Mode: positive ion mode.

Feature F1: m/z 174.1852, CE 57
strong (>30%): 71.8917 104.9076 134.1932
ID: Ion formula C10H24NO+; adduct and structure open. May be an in-source fragment. Some main peaks are unassigned, so the spectrum may be mixed. It comes off at 1.0 min.

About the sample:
Acquired on: Thermo Q Exactive HF hybrid Orbitrap
Run details: run type: blank
Dataset: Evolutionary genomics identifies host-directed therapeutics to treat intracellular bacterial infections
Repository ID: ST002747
